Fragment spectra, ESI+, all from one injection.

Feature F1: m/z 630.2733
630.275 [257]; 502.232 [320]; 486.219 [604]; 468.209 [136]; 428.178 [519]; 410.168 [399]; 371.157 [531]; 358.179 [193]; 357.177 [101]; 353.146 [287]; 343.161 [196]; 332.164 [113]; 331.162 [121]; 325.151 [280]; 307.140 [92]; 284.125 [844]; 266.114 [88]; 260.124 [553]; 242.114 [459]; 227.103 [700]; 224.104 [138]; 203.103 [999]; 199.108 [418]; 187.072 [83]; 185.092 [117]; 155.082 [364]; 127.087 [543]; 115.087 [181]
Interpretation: Likely formula C25H39N7O12 ([M+H]+, ion C25H40N7O12+). This scan alone may not settle the call. Estimated probability 0.74. Retention time: 82 s.
Peak assignments: 115.087 C5H11N2O+ | 185.092 C8H13N2O3+ | 187.072 C7H11N2O4+ | 199.108 C9H15N2O3+ | 203.103 C8H15N2O4+ | 224.104 C10H14N3O3+ | 227.103 C10H15N2O4+ | 260.124 C10H18N3O5+ | 307.140 C14H19N4O4+ | 331.162 C13H23N4O6+ | 486.219 C20H32N5O9+ | 630.275 C25H40N7O12+ precursor
Possible structures for C25H39N7O12 [M+H]+ (probability): CC(O)C(NC(=O)C1CCCN1C(=O)CNC(=O)C1CC(O)CN1C(=O)C(CCC(=O)O)NC(=O)CN)C(=O)NCC(=O)O (in silico) (0.11) | other (0.89)

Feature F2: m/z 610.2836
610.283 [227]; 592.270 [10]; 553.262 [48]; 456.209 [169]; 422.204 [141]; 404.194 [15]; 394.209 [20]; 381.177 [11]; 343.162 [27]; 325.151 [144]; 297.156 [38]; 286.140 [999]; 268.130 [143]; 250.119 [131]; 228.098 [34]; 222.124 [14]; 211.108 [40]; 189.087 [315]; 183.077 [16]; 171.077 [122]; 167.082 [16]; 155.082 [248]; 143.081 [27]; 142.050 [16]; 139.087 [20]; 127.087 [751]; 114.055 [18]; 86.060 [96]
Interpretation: [M+H]+ of C26H39N7O10; a weak lead is NCC(=O)N1CCCC1C(=O)N1CC(O)CC1C(=O)NCC(=O)N1CCCC1C(=O)N1CC(O)CC1C(=O)NCC(=O)O or something close to it. Estimated probability 0.62. Retention time: 73 s.
Peak assignments: 86.060 C4H8NO+ | 171.077 C7H11N2O3+ | 189.087 C7H13N2O4+ | 211.108 C10H15N2O3+ | 250.119 C12H16N3O3+ | 325.151 C14H21N4O5+ | 456.209 C19H30N5O8+ | 553.262 C24H37N6O9+ (loss of C2H3NO) | 610.283 C26H40N7O10+ precursor
Possible structures for C26H39N7O10 [M+H]+ (probability): NCC(=O)N1CCCC1C(=O)N1CC(O)CC1C(=O)NCC(=O)N1CCCC1C(=O)N1CC(O)CC1C(=O)NCC(=O)O (0.62) | other (0.38)

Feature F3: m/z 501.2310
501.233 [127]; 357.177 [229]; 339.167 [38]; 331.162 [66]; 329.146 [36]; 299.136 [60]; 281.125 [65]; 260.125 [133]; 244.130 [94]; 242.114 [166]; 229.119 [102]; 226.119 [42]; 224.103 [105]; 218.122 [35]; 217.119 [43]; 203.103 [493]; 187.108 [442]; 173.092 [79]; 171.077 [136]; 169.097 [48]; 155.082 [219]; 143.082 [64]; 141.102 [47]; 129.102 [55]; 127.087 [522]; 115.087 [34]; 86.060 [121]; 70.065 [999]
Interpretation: Ion formula probably C20H33N6O9+. This spectrum alone may not be enough to confirm it. Estimated probability 0.61. Retention time: 68 s.
Peak assignments: 70.065 C4H8N+ | 86.060 C4H8NO+ | 129.102 C6H13N2O+ | 141.102 C7H13N2O+ | 143.082 C6H11N2O2+ | 169.097 C8H13N2O2+ | 171.077 C7H11N2O3+ | 173.092 C7H13N2O3+ | 187.108 C8H15N2O3+ | 203.103 C8H15N2O4+ | 224.103 C10H14N3O3+ | 226.119 C10H16N3O3+ | 242.114 C10H16N3O4+ | 244.130 C10H18N3O4+ | 260.125 C10H18N3O5+ | 281.125 C12H17N4O4+ | 299.136 C12H19N4O5+ | 331.162 C13H23N4O6+ | 357.177 C15H25N4O6+ | 501.233 C20H33N6O9+ precursor

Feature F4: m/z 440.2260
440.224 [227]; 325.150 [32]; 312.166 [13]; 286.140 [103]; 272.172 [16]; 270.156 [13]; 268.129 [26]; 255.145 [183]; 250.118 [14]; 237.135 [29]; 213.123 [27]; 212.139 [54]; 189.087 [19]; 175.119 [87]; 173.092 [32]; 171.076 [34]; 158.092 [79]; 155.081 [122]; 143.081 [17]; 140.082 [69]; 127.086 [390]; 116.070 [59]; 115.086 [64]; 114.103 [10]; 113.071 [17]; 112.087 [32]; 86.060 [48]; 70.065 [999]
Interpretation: Likely formula C18H29N7O6 ([M+H]+, ion C18H30N7O6+). Estimated probability 0.90. Retention time: 75 s.
Peak assignments: 70.065 C4H8N+ | 86.060 C4H8NO+ | 115.086 C5H11N2O+ | 116.070 C5H10NO2+ | 140.082 C6H10N3O+ | 158.092 C6H12N3O2+ | 175.119 C6H15N4O2+ | 212.139 C10H18N3O2+ | 255.145 C11H19N4O3+ | 286.140 C12H20N3O5+ | 440.224 C18H30N7O6+ precursor
Possible structures for C18H29N7O6 [M+H]+ (probability): N=C(N)NCCCC(NC(=O)C1CCCN1C(=O)CNC(=O)C1CCC(=O)N1)C(=O)O (in silico) (0.16) | other (0.84)

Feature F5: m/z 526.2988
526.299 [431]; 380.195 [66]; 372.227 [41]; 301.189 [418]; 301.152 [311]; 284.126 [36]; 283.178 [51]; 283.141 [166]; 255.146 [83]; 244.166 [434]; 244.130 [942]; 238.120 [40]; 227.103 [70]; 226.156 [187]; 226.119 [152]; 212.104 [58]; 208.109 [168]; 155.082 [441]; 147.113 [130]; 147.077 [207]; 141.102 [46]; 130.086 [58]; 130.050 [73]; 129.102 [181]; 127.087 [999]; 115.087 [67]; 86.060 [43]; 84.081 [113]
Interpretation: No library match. No formula scored well. Fragments with one fitting formula: 147.113 C6H15N2O2+, 147.077 C5H11N2O3+, 130.086 C6H12NO2+, 130.050 C5H8NO3+, 129.102 C6H13N2O+, 115.087 C5H11N2O+, 84.081 C5H10N+. Retention time: 74 s.

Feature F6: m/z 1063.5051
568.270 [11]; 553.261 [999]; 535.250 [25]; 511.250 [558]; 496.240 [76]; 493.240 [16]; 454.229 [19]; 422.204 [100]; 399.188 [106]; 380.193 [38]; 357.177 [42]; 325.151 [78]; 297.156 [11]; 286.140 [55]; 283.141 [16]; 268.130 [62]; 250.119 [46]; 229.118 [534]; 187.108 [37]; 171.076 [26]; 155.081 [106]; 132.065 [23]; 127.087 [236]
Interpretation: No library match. No formula scored well. Retention time: 82 s.

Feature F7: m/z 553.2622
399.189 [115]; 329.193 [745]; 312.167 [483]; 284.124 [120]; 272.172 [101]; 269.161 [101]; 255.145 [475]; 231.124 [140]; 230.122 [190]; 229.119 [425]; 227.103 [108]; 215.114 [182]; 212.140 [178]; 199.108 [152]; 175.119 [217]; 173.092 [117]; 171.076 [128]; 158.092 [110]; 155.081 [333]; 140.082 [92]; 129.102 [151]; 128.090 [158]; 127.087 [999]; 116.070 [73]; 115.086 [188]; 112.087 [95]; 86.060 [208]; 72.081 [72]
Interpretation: Ion formula probably C24H37N6O9+. Estimated probability 0.83. Retention time: 74 s.
Peak assignments: 72.081 C4H10N+ | 86.060 C4H8NO+ | 112.087 C5H10N3+ | 115.086 C5H11N2O+ | 116.070 C5H10NO2+ | 129.102 C6H13N2O+ | 140.082 C6H10N3O+ | 158.092 C6H12N3O2+ | 171.076 C7H11N2O3+ | 173.092 C7H13N2O3+ | 175.119 C6H15N4O2+ | 199.108 C9H15N2O3+ | 212.140 C10H18N3O2+ | 215.114 C8H15N4O3+ | 227.103 C10H15N2O4+ | 229.119 C10H17N2O4+ | 255.145 C11H19N4O3+ | 269.161 C12H21N4O3+ | 272.172 C11H22N5O3+ | 284.124 C12H18N3O5+ | 312.167 C13H22N5O4+ | 399.189 C17H27N4O7+
Possible structures for C24H36N6O9 [M+H]+ (probability): NCC(=O)N1CCCC1C(=O)N1CC(O)CC1C(=O)NCC(=O)N1CCCC1C(=O)N1CC(O)CC1C(=O)O (0.14) | other (0.86)

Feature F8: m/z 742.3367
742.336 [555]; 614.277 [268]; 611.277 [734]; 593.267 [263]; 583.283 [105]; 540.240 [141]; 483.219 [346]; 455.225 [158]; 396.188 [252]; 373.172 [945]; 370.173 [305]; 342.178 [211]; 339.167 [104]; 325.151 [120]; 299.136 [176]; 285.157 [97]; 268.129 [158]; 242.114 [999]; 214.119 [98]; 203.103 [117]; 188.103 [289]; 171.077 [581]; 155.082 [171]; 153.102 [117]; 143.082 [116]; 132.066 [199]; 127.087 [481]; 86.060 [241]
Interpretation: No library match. Tentative formulas, best first: C29H52N5O17+, score 0.17. Fragments with one fitting formula: 171.077 C7H11N2O3+, 153.102 C8H13N2O+, 143.082 C6H11N2O2+, 132.066 C5H10NO3+, 86.060 C4H8NO+. Retention time: 74 s.

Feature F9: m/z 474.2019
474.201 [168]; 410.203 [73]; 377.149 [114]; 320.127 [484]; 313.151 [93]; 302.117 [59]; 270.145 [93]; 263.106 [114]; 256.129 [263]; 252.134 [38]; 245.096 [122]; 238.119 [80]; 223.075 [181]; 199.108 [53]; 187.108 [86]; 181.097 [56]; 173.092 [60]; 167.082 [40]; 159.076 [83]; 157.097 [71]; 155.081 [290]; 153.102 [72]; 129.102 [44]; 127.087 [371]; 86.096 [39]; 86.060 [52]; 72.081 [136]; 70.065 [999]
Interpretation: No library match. Tentative formulas, best first: C19H32N5O7S+, score 0.14. Fragments with one fitting formula: 173.092 C7H13N2O3+, 159.076 C6H11N2O3+, 157.097 C7H13N2O2+, 153.102 C8H13N2O+, 86.060 C4H8NO+, 72.081 C4H10N+, 70.065 C4H8N+. Possible markers: 70.065 (proline immonium). Retention time: 73 s.

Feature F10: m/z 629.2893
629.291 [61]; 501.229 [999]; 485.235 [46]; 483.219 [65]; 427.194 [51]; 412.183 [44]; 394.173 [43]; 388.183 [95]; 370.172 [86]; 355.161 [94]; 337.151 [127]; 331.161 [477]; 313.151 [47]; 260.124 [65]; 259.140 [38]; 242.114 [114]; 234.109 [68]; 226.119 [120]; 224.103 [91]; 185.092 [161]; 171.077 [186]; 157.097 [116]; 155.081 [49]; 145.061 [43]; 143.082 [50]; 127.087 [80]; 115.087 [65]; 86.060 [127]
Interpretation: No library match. Tentative formulas, best first: C24H45N4O15+, score 0.20. Fragments with one fitting formula: 171.077 C7H11N2O3+, 157.097 C7H13N2O2+, 115.087 C5H11N2O+, 86.060 C4H8NO+. Retention time: 77 s.

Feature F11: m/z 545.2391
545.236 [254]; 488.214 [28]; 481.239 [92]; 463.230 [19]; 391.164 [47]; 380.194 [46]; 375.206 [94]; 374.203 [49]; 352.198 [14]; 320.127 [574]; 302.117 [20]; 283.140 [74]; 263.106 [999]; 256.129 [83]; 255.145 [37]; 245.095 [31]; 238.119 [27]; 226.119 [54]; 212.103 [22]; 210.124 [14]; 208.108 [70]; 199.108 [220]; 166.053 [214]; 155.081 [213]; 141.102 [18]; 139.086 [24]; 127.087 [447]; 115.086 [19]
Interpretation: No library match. Tentative formulas, best first: C30H33N4O6+, score 0.09. Retention time: 79 s.

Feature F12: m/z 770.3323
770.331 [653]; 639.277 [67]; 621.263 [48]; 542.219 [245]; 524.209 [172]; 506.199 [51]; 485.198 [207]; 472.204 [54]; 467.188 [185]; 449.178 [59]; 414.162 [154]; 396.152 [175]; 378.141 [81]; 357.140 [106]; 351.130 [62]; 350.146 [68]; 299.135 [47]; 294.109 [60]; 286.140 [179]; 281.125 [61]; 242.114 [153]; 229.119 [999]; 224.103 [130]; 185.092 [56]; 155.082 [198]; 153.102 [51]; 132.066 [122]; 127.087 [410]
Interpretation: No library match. No formula scored well. Fragments with one fitting formula: 153.102 C8H13N2O+, 132.066 C5H10NO3+. Retention time: 80 s.

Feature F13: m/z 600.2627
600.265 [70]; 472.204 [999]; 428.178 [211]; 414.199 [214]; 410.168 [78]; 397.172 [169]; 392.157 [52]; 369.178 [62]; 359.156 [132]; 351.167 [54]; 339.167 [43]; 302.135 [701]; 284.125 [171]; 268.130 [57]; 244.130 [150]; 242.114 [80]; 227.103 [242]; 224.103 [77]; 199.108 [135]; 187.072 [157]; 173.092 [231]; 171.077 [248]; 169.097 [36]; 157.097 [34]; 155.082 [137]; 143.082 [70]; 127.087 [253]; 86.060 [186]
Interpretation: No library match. Tentative formulas, best first: C23H42N3O15+, score 0.29. Fragments with one fitting formula: 173.092 C7H13N2O3+, 171.077 C7H11N2O3+, 143.082 C6H11N2O2+, 86.060 C4H8NO+. Retention time: 74 s.

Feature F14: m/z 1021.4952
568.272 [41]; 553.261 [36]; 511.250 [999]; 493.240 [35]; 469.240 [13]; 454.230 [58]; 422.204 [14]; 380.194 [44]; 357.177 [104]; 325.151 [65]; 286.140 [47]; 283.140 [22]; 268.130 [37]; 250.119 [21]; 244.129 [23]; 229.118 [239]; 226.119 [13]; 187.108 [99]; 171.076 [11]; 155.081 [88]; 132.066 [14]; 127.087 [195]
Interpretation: Likely formula C22H34N6O8 ([2M+H]+, ion C44H69N12O16+). Class: Polypeptides. Another ion of the same compound would help confirm this. Estimated probability 0.86. Retention time: 83 s.
Peak assignments: 187.108 C8H15N2O3+ | 229.118 C10H17N2O4+

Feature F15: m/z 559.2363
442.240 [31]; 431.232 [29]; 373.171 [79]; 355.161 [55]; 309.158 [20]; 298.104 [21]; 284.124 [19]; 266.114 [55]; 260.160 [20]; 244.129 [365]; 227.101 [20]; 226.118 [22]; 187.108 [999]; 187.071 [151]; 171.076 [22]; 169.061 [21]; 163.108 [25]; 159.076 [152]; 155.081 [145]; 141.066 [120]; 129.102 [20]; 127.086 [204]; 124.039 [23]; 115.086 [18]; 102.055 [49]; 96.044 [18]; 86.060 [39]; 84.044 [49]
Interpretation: Ion formula probably C22H35N6O11+. Another ion of the same compound would help confirm this. Estimated probability 0.59. Retention time: 63 s.
Peak assignments: 84.044 C4H6NO+ | 102.055 C4H8NO2+ | 141.066 C6H9N2O2+ | 159.076 C6H11N2O3+ | 187.071 C7H11N2O4+ | 187.108 C8H15N2O3+ | 244.129 C10H18N3O4+ | 266.114 C12H16N3O4+

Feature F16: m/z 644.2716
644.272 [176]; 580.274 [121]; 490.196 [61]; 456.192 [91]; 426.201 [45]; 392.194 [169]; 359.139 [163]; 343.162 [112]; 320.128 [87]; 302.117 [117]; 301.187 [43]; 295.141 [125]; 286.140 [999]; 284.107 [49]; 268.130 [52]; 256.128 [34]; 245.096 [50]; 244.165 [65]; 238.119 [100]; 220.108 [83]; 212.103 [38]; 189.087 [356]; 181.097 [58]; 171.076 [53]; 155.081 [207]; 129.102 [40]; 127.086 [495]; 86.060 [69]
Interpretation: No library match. No formula scored well. Fragments with one fitting formula: 171.076 C7H11N2O3+, 86.060 C4H8NO+. Retention time: 79 s.

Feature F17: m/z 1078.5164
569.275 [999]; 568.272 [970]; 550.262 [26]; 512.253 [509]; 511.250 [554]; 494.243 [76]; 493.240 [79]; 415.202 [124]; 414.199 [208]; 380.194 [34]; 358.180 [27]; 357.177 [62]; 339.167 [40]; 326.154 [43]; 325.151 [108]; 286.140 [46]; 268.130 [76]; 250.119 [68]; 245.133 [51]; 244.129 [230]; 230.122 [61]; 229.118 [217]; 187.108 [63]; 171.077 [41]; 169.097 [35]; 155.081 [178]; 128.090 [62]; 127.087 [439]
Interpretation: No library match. No formula scored well. Retention time: 83 s.

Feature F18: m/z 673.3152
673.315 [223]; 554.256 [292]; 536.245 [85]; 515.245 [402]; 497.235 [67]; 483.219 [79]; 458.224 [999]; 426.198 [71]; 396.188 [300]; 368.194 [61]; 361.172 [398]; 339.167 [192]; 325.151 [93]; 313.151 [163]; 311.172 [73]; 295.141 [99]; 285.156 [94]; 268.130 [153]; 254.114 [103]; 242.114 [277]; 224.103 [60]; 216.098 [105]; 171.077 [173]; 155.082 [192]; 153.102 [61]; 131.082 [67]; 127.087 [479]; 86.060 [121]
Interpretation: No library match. Tentative formulas, best first: C26H49N4O16+, score 0.19. Fragments with one fitting formula: 171.077 C7H11N2O3+, 153.102 C8H13N2O+, 131.082 C5H11N2O2+, 86.060 C4H8NO+. Retention time: 79 s.

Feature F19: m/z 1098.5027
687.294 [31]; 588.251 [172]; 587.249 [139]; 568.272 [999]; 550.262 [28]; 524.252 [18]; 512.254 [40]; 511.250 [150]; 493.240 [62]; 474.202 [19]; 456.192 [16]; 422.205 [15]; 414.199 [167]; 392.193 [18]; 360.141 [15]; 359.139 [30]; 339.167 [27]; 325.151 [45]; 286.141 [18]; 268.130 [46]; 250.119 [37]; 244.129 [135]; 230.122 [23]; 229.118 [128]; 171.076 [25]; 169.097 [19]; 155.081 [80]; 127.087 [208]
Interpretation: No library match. No formula scored well. Retention time: 81 s.

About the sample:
Organism: Burkholderia
MS platform: Orbitrap ID-X
Medium: 2S4G
Extract: XAD resin
Method: Orbitrap ID-X LC-MS/MS
Dataset: Non-targeted LC-MS/MS of culture extract of heterologous lasso peptide production strains
Tags: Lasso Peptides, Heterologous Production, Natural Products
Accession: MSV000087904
